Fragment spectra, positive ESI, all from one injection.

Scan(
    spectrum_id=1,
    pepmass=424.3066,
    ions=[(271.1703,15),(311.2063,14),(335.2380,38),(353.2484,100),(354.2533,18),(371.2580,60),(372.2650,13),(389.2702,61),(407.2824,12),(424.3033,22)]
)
[M+NH4]+ of C24H38O5; probably 7-Ketodeoxycholic acid, CC(CCC(=O)O)C1CCC2C3C(=O)CC4CC(O)CCC4(C)C3CC(O)C12C or a near isomer. Elutes at 290 s.
Ranked candidates for C24H38O5 [M+NH4]+: 7-Ketodeoxycholic acid, CC(CCC(=O)O)C1CCC2C3C(=O)CC4CC(O)CCC4(C)C3CC(O)C12C: 0.44; something else: 0.56
Peaks: 424.3033 = precursor; 372.2650 = C24H36O3+•; 371.2580 = C24H35O3+ (loss of 2 H2O + NH3); 353.2484 = C24H33O2+ (loss of H9NO3); 335.2380 = C24H31O+ (loss of H11NO4)

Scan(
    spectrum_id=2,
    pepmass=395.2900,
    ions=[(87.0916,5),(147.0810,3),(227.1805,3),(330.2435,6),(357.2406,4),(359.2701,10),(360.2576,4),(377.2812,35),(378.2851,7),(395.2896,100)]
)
Ion formula C22H39N2O4+; adduct and structure open. A better scan would help confirm this. Elutes at 279 s.
Peaks: 377.2812 = C22H37N2O3+ (loss of H2O); 359.2701 = C22H35N2O2+ (loss of 2 H2O); 330.2435 = C21H32NO2+ (loss of CH7NO2); 147.0810 = C10H11O+; 87.0916 = C4H11N2+

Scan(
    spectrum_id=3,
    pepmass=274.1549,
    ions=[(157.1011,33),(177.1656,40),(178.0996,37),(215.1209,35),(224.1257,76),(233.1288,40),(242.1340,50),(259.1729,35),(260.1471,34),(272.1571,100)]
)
By mass alone: 157.1011 C12H13+. Elutes at 295 s.

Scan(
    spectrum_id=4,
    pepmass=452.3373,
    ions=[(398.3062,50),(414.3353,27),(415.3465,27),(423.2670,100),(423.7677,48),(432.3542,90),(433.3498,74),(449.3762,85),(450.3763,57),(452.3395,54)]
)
Tentative composition C26H46NO5+. Much of the strong signal is not assigned to this ion. Elutes at 277 s.

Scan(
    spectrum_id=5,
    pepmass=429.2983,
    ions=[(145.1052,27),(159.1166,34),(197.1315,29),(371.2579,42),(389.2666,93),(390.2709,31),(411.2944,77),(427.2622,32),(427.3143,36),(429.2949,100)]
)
By mass alone: 159.1166 C12H15+. Elutes at 312 s.

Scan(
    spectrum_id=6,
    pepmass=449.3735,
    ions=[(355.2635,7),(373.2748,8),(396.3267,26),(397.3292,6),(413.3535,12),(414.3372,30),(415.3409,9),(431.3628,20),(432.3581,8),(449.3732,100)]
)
Ion formula C27H49N2O3+; adduct and structure open. A better scan would help confirm this. Elutes at 284 s.
Ranked candidates: CC(C)CCCC(C)C1CCC2C(CC(=O)O)C(C3(C)CCC(CC#N)O3)CCC12C as [M+NH4]+: 0.05; CC(CCC(=O)NCN(C)C)C1CCC2C3C(O)CC4CC(O)CCC4(C)C3CCC12C as [M+H]+: 0.04; CC(CCC(=O)NC1CC1)C1CCC2C3C(O)CC4CC(O)CCC4(C)C3CCC12C as [M+NH4]+: 0.04; CC(CCC(=O)NCCCN)C1CCC2C3CCC4CC(O)CCC4(C)C3CC(O)C12C as [M+H]+ (in silico): 0.03; something else: 0.84
Peaks: 449.3732 = precursor; 431.3628 = C27H47N2O2+ (loss of H2O); 414.3372 = C27H44NO2+ (loss of H2O + NH3); 413.3535 = C27H45N2O+ (loss of 2 H2O); 396.3267 = C27H42NO+ (loss of 2 H2O + NH3)

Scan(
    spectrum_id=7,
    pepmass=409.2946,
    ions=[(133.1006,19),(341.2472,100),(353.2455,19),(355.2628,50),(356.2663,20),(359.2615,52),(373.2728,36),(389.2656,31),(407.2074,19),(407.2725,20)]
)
Ion formula C24H41O5+; adduct and structure open. Elutes at 285 s.

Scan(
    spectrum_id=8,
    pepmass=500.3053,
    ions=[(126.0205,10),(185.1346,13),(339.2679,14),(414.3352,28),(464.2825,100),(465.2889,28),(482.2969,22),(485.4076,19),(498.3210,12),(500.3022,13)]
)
Tentatively Taurodeoxycholic acid, CC(CCC(=O)NCCS(=O)(=O)O)C1CCC2C3CCC4CC(O)CCC4(C)C3CC(O)C12C or a related isomer (C26H45NO6S, [M+H]+). Elutes at 301 s.
Ranked candidates for C26H45NO6S [M+H]+: Taurodeoxycholic acid, CC(CCC(=O)NCCS(=O)(=O)O)C1CCC2C3CCC4CC(O)CCC4(C)C3CC(O)C12C: 0.26; CC(CCC(=O)NCCS(=O)(=O)O)C1CCC2C1C(C)CC1C2C(O)CC2CC(O)CCC21C: 0.05; Taurochenodeoxycholic acid, CC(CCC(=O)NCCS(=O)(=O)O)C1CCC2C3C(O)CC4CC(O)CCC4(C)C3CCC12C: 0.03; something else: 0.66
Peaks: 500.3022 = precursor; 465.2889 = C26H43NO4S+•; 464.2825 = C26H42NO4S+ (loss of 2 H2O); 339.2679 = C24H35O+

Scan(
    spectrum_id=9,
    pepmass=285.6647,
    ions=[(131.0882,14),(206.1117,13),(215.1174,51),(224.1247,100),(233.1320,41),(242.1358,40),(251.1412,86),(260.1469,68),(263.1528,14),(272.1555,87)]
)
Unknown. Elutes at 281 s.

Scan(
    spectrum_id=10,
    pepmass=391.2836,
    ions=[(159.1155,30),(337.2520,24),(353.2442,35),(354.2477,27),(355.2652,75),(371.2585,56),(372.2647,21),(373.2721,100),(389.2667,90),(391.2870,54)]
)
Losses from the precursor: 3 H2O to 337.2520. Elutes at 304 s.

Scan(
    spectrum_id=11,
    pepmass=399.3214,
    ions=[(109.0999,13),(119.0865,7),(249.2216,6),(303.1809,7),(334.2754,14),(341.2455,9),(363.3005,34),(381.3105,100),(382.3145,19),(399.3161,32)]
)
Likely formula C22H42N2O4 ([M+H]+, ion C22H43N2O4+). Elutes at 285 s.
Peaks: 381.3105 = C22H41N2O3+ (loss of H2O); 363.3005 = C22H39N2O2+ (loss of 2 H2O); 249.2216 = C17H29O+; 119.0865 = C9H11+

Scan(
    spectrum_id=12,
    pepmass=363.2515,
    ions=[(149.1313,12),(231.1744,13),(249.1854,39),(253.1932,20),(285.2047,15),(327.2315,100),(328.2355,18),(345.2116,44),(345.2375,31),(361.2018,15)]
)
Tentative composition C22H35O4+. A better scan would help confirm this. Elutes at 281 s.

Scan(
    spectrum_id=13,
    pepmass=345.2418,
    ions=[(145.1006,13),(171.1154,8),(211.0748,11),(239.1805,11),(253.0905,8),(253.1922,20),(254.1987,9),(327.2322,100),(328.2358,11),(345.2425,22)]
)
Ion formula C22H33O3+; adduct and structure open. A better scan would help confirm this. Elutes at 280 s.
Peaks: 345.2425 = precursor; 327.2322 = C22H31O2+ (loss of H2O); 145.1006 = C11H13+

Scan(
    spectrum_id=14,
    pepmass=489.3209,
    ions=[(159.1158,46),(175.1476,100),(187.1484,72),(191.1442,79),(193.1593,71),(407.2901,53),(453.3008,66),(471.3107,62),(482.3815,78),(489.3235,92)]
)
Tentative composition C29H45O6+. Much of the strong signal is not assigned to this ion. Elutes at 293 s.

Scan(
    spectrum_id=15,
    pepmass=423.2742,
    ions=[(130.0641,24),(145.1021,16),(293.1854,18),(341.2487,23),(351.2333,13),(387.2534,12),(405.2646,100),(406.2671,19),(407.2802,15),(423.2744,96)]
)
Tentative composition C24H39O6+. A better scan would help confirm this. Elutes at 310 s.
Peaks: 423.2744 = precursor; 405.2646 = C24H37O5+ (loss of H2O); 387.2534 = C24H35O4+ (loss of 2 H2O); 341.2487 = C23H33O2+ (loss of CH6O4); 145.1021 = C11H13+

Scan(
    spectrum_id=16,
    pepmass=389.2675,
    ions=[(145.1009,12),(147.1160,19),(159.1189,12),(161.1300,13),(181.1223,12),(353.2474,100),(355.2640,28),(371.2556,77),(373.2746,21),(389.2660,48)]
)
Tentative composition C24H37O4+. A better scan would help confirm this. Elutes at 307 s.

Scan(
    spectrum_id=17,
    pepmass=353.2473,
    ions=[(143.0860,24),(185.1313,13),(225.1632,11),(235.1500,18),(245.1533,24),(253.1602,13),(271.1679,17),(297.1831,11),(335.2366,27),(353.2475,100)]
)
Ion formula C24H33O2+; adduct and structure open. Elutes at 290 s.

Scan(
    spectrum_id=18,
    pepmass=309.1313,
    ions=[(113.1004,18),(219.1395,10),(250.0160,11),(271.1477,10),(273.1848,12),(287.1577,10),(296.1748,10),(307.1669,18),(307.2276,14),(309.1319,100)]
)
Tentative composition C14H22NaO6+. This ion alone may not settle the call. Elutes at 305 s.

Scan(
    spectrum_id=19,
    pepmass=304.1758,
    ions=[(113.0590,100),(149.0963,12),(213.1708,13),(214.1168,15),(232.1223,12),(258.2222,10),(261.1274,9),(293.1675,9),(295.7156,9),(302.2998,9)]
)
Likely formula C14H22O6 ([M+NH4]+, ion C14H26NO6+). A better scan would help confirm this. Elutes at 303 s.
Ranked candidates for C14H22O6 [M+NH4]+: C=C(C)C(=O)OCCOCCOCCOC(=O)C(=C)C: 0.40; CC=CC(=O)OCCOCCOCCOC(=O)C=CC: 0.03; something else: 0.57
Peaks: 149.0963 = C10H13O+; 113.0590 = C6H9O2+

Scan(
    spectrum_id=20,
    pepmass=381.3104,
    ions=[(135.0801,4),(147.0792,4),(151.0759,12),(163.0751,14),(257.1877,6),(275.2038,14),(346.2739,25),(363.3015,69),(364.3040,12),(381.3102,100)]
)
Tentative composition C22H41N2O3+. Elutes at 312 s.
Peaks: 381.3102 = precursor; 363.3015 = C22H39N2O2+ (loss of H2O); 346.2739 = C22H36NO2+ (loss of H2O + NH3); 163.0751 = C10H11O2+; 151.0759 = C9H11O2+; 135.0801 = C9H11O+

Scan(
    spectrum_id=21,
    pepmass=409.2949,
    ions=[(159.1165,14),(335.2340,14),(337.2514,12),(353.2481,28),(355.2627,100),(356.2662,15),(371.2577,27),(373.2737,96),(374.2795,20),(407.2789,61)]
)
[M+H]+ of C24H40O5; probably Muricholic acid, CC(CCC(=O)O)C1CCC2C3C(O)C(O)C4CC(O)CCC4(C)C3CCC12C or a near isomer. Elutes at 309 s.
Ranked candidates for C24H40O5 [M+H]+: Muricholic acid, CC(CCC(=O)O)C1CCC2C3C(O)C(O)C4CC(O)CCC4(C)C3CCC12C: 0.18; 3alpha,11beta,12beta-Trihydroxy-5beta-cholan-24-oic Acid, CC(CCC(=O)O)C1CCC2C3CCC4CC(O)CCC4(C)C3C(O)C(O)C12C: 0.04; 3beta,5alpha,6beta-Trihydroxycholan-24-oic Acid, CC(CCC(=O)O)C1CCC2C3CC(O)C4(O)CC(O)CCC4(C)C3CCC12C: 0.03; something else: 0.75
Peaks: 373.2737 = C24H37O3+ (loss of 2 H2O); 355.2627 = C24H35O2+ (loss of 3 H2O); 337.2514 = C24H33O+ (loss of H8O4); 159.1165 = C12H15+

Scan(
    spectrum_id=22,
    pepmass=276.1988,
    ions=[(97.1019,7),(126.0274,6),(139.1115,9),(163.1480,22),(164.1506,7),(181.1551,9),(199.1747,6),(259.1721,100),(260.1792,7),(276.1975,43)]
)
Tentative composition C14H30NO2S+. Elutes at 305 s.
Peaks: 276.1975 = precursor; 259.1721 = C14H27O2S+ (loss of NH3); 163.1480 = C12H19+; 139.1115 = C9H15O+; 97.1019 = C7H13+

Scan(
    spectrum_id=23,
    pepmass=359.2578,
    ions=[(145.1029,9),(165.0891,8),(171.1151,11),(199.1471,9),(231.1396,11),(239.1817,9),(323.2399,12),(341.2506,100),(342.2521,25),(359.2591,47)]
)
Ion formula C23H35O3+; adduct and structure open. Elutes at 289 s.

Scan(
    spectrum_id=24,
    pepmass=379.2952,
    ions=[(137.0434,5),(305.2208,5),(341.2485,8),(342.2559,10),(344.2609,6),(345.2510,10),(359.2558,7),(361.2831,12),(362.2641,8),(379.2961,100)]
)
Tentative composition C22H39N2O3+. Elutes at 278 s.

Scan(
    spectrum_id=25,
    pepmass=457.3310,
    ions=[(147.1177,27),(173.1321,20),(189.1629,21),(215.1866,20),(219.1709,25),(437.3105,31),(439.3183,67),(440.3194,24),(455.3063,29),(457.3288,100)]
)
Ion formula C29H45O4+; adduct and structure open. Elutes at 302 s.

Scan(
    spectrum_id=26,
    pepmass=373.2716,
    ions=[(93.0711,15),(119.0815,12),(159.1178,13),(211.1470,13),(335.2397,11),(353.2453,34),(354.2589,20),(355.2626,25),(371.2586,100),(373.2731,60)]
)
Ion formula C24H37O3+; adduct and structure open. A better scan would help confirm this. Elutes at 311 s.

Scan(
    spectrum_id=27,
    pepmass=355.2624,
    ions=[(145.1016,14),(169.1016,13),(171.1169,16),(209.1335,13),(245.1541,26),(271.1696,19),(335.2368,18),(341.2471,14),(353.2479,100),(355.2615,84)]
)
Ion formula C24H35O2+; adduct and structure open. Elutes at 289 s.

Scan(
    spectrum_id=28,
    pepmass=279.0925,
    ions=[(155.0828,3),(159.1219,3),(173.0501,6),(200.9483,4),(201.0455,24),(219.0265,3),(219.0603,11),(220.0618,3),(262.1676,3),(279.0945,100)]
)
[M+H]+ of C18H15OP; best candidate, uncertain: Triphenylphosphine oxide, O=P(c1ccccc1)(c1ccccc1)c1ccccc1. Elutes at 298 s.

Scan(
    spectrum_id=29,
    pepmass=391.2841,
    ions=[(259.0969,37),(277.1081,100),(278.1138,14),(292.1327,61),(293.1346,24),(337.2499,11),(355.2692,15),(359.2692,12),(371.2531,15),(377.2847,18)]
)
Tentative composition C24H39O4+. Much of the strong signal is not assigned to this ion. Elutes at 278 s.

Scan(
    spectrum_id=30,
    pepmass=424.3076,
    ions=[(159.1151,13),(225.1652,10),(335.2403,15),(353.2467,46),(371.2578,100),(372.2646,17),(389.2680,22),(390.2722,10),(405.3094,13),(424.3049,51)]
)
Unknown. Elutes at 314 s.

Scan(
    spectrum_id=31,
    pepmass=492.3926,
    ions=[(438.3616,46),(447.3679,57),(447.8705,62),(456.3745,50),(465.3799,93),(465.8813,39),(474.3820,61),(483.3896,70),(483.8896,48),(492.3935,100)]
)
Losses from the precursor: H2O to 474.3820, 3 H2O to 438.3616. Elutes at 278 s.

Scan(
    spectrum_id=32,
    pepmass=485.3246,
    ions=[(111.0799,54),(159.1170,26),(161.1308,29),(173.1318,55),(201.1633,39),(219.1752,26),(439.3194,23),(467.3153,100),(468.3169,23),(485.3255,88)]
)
Likely formula C30H44O5 ([M+H]+, ion C30H45O5+). Elutes at 285 s.
Peaks: 485.3255 = precursor; 467.3153 = C30H43O4+ (loss of H2O); 439.3194 = C29H43O3+ (loss of CH2O2); 219.1752 = C15H23O+; 201.1633 = C15H21+; 173.1318 = C13H17+; 159.1170 = C12H15+; 111.0799 = C7H11O+

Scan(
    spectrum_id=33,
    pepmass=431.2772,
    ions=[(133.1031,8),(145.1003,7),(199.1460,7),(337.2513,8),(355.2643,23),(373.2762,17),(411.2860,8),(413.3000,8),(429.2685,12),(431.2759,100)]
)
Ion formula C24H40NaO5+; adduct and structure open. Elutes at 299 s.

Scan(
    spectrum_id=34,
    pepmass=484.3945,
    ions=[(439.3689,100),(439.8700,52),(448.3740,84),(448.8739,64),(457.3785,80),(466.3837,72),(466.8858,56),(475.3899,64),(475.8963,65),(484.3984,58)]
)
Losses from the precursor: H2O to 466.3837, 2 H2O to 448.3740. Elutes at 301 s.

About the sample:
Species: Mus musculus
Instrument: maXis
Sample: material: cecum; treatment: saline control
Title: CalTech murine model autism study
MassIVE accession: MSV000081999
